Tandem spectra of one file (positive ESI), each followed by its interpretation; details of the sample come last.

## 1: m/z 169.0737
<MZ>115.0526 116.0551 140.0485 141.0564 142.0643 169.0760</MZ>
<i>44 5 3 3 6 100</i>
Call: [M+H]+ of C11H8N2; best candidate, uncertain: Norharman, c1ccc2c(c1)[nH]c1cnccc12. Likely class: Indoles and derivatives. (p = 0.59). Retention 3.8 min.
Annotated peaks: 169.0760: C11H9N2+ (precursor); 142.0643: C10H8N+ loss of HCN; 140.0485: C10H6N+ loss of CH3N; 115.0526: C9H7+ loss of C2H2N2
Ranked candidates for C11H8N2 [M+H]+: Norharman, c1ccc2c(c1)[nH]c1cnccc12 (0.59); 5-Carboline, c1ccc2c(c1)[nH]c1ccncc12 (0.05); not listed (0.36)

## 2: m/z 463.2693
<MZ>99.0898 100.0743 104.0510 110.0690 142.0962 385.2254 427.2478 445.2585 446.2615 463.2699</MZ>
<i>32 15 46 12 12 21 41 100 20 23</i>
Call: Mass differences fit H2O to 445.2585, 2 H2O to 427.2478. Low-mass fragments fit 99.0898 C5H11N2+. Formula: undetermined. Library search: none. Retention 4.1 min.

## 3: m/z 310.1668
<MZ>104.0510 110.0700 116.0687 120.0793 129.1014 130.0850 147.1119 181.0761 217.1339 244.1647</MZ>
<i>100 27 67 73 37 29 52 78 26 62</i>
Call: Low-mass fragments fit 116.0687 C5H10NO2+. Formula: undetermined. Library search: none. Retention 4.1 min.

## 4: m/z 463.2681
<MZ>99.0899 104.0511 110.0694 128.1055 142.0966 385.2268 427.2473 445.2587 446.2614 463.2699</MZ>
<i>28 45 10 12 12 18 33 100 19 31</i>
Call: Mass differences fit H2O to 445.2587, 2 H2O to 427.2473. Low-mass fragments fit 99.0899 C5H11N2+. Tentative formulas, best first: C19H39N6O5S+, score 0.09. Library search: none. Retention 4.1 min.

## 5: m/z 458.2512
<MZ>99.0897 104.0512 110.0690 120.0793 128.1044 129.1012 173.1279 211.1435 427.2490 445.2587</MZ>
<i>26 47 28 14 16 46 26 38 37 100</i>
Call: Low-mass fragments fit 99.0897 C5H11N2+. Formula: undetermined. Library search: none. Retention 4.1 min.

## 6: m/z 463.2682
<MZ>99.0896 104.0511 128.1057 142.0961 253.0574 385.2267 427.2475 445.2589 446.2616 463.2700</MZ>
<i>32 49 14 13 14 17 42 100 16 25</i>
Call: Mass differences fit H2O to 445.2589, 2 H2O to 427.2475. Low-mass fragments fit 99.0896 C5H11N2+. Tentative formulas, best first: C19H39N6O5S+, score 0.09. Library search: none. Retention 4.2 min.

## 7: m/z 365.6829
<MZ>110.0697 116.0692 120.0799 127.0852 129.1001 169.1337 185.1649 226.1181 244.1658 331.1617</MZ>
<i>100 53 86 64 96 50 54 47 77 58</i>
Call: Low-mass fragments fit 116.0692 C5H10NO2+. Formula: undetermined. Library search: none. Retention 4.3 min.

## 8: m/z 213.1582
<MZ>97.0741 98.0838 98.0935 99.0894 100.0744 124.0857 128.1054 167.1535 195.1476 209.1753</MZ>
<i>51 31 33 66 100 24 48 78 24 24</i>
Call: Tentative composition C11H21N2O2+. (p = 0.89). Retention 4.5 min.
Annotated peaks: 195.1476: C11H19N2O+ loss of H2O; 167.1535: C10H19N2+ loss of CH2O2; 128.1054: C7H14NO+ loss of C4H7NO; 100.0744: C5H10NO+; 99.0894: C5H11N2+; 97.0741: C5H9N2+

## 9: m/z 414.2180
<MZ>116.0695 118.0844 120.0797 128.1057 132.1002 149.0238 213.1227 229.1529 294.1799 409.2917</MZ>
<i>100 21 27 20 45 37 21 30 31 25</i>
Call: Low-mass fragments fit 118.0844 C5H12NO2+, 116.0695 C5H10NO2+. Tentative formulas, best first: C23H32N3O2S+, score 0.14. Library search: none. Retention 5.7 min.

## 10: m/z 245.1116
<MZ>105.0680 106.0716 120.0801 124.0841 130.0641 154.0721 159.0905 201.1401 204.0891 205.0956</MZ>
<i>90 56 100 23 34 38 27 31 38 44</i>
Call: Tentative composition C10H17N2O5+. This spectrum alone may not be enough to confirm it. (p = 0.50). Retention 5.7 min.
Annotated peaks: 130.0641: C9H8N+; 120.0801: C8H10N+; 105.0680: C8H9+

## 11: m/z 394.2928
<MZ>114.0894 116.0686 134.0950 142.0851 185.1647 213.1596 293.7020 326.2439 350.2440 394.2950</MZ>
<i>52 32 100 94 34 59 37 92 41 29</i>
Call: Tentative formulas, best first: C23H40NO4+, score 0.72. Assuming C23H40NO4+: fragment formulas: 326.2439 C22H32NO+, 213.1596 C16H21+, 142.0851 C7H12NO2+, 134.0950 C9H12N+, 116.0686 C5H10NO2+, 114.0894 C6H12NO+. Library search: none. Retention 5.9 min.

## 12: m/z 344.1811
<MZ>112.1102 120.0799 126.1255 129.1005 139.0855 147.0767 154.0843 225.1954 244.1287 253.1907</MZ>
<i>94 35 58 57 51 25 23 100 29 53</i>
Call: Tentative composition C15H26N3O6+. This spectrum alone may not be enough to confirm it. (p = 0.60). Retention 6.0 min.
Annotated peaks: 253.1907: C14H25N2O2+ loss of CHNO4; 244.1287: C10H18N3O4+; 225.1954: C13H25N2O+; 154.0843: C8H12NO2+; 147.0767: C5H11N2O3+; 139.0855: C7H11N2O+; 129.1005: C6H13N2O+; 126.1255: C8H16N+; 120.0799: C8H10N+; 112.1102: C7H14N+

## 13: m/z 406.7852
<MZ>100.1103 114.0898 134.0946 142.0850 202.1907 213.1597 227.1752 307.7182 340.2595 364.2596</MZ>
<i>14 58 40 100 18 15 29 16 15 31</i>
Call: Low-mass fragments fit 100.1103 C6H14N+. Formula: undetermined. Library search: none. Retention 6.2 min.

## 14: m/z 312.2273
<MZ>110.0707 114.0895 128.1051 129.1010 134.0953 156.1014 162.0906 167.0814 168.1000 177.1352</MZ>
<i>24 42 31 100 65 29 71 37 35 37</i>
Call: Tentative formulas, best first: C16H30N3O3+, score 0.36. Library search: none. Retention 6.3 min.

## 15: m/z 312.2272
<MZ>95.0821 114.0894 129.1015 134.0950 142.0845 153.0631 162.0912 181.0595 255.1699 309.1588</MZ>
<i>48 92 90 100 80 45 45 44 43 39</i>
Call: Tentative formulas, best first: C16H30N3O3+, score 0.14. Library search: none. Retention 6.4 min.

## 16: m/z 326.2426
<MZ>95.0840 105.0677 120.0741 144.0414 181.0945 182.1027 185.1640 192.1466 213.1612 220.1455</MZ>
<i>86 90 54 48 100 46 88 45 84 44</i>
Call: Tentative formulas, best first: C17H32N3O3+, score 0.25. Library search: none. Retention 6.5 min.

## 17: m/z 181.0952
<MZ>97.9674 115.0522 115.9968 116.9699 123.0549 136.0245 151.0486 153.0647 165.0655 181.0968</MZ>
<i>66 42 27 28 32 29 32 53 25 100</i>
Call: Tentative composition C9H13N2O2+. This spectrum alone may not be enough to confirm it. Some main peaks are unassigned, so the spectrum may be mixed. Retention 7.0 min.

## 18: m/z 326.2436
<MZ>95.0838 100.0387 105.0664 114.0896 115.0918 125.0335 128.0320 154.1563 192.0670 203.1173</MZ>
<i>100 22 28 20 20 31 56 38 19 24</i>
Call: Low-mass fragments fit 154.1563 C10H20N+. Tentative formulas, best first: C15H37NO4P+, score 0.21. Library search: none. Retention 7.1 min.

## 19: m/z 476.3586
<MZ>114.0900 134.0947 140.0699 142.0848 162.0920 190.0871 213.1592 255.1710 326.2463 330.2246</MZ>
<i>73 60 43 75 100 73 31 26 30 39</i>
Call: Formula: undetermined. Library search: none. Retention 7.5 min.

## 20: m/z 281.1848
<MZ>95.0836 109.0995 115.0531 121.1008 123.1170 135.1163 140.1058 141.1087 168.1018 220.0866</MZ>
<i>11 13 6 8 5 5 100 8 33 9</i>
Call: Tentative composition C15H25N2O3+. (p = 0.75). Retention 7.6 min.
Annotated peaks: 168.1018: C9H14NO2+; 140.1058: C8H14NO+; 135.1163: C10H15+; 123.1170: C9H15+; 121.1008: C9H13+; 115.0531: C9H7+; 109.0995: C8H13+; 95.0836: C7H11+

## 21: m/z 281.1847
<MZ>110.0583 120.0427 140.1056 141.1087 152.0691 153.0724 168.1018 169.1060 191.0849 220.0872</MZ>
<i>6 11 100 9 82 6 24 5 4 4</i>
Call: Tentative composition C15H25N2O3+. (p = 0.81). Retention 7.7 min.
Annotated peaks: 168.1018: C9H14NO2+; 152.0691: C8H10NO2+; 140.1056: C8H14NO+; 120.0427: C7H6NO+; 110.0583: C6H8NO+

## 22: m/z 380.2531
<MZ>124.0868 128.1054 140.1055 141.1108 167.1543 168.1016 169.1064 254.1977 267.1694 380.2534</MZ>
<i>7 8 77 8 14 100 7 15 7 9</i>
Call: Tentative composition C20H34N3O4+. (p = 0.58). Retention 8.0 min.
Annotated peaks: 380.2534: C20H34N3O4+ (precursor); 168.1016: C9H14NO2+; 167.1543: C10H19N2+; 140.1055: C8H14NO+; 128.1054: C7H14NO+; 124.0868: C6H10N3+

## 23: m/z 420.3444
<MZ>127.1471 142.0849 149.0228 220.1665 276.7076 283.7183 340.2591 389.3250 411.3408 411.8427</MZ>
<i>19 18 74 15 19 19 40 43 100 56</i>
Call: Low-mass fragments fit 127.1471 C9H19+. Formula: undetermined. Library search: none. Retention 8.3 min.

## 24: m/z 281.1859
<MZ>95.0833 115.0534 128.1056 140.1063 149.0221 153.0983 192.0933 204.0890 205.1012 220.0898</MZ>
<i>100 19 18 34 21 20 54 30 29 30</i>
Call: Tentative formulas, best first: C15H25N2O3+, score 0.09. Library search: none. Retention 9.6 min.

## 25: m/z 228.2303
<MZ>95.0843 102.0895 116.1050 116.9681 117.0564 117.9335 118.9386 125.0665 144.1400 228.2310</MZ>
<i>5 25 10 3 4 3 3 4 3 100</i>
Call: Tentative composition C14H30NO+. (p = 0.68). Retention 10.9 min.
Annotated peaks: 228.2310: C14H30NO+ (precursor); 116.1050: C6H14NO+; 102.0895: C5H12NO+; 95.0843: C7H11+
Ranked candidates for C14H29NO [M+H]+: Tetradecanamide, CCCCCCCCCCCCCC(N)=O (0.26); NN-Dimethyllauramide, CCCCCCCCCCCC(=O)N(C)C (0.06); N-butyldecanamide, CCCCCCCCCC(=O)NCCCC (0.03); not listed (0.65)

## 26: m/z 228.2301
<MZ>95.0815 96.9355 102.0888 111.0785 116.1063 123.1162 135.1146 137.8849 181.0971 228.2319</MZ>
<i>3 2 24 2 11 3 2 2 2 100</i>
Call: C14H30NO+; most likely C14H29NO as [M+H]+. No structure assigned. (p = 0.80). Retention 10.9 min.
Annotated peaks: 228.2319: C14H30NO+ (precursor); 123.1162: C9H15+; 116.1063: C6H14NO+; 111.0785: C7H11O+; 102.0888: C5H12NO+
Ranked candidates for C14H29NO [M+H]+: NN-Dimethyllauramide, CCCCCCCCCCCC(=O)N(C)C (0.44); Tetradecanamide, CCCCCCCCCCCCCC(N)=O (0.06); not listed (0.50)

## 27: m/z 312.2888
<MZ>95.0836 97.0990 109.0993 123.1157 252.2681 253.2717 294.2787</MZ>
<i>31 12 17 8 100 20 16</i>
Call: Tentative composition C19H38NO2+. This scan alone may not settle the call. (p = 0.72). Retention 11.2 min.
Annotated peaks: 294.2787: C19H36NO+ loss of H2O; 252.2681: C17H34N+ loss of C2H4O2; 123.1157: C9H15+; 109.0993: C8H13+; 97.0990: C7H13+; 95.0836: C7H11+

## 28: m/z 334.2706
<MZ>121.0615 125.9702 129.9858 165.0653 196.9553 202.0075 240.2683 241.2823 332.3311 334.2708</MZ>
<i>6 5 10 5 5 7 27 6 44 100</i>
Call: Tentative composition C19H37NNaO2+. Another ion of the same compound would help confirm this. Retention 11.2 min.

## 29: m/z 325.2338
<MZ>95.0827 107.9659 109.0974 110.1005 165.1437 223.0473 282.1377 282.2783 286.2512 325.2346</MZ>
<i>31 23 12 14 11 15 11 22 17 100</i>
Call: Tentative composition C17H34NaO4+. Another ion of the same compound would help confirm this. Retention 11.4 min.

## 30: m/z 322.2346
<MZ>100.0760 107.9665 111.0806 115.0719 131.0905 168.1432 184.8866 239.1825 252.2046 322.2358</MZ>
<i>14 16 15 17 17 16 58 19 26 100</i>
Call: Composition C17H33NNaO3+; not identified further. Another ion of the same compound would help confirm this. Retention 11.7 min.

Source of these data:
Species: Xenorhabdus
Mass spectrometer: impact
Preparation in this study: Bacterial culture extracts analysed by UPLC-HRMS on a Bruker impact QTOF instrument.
Study: Xenorhabdus Photorhabdus GoetheUni
MassIVE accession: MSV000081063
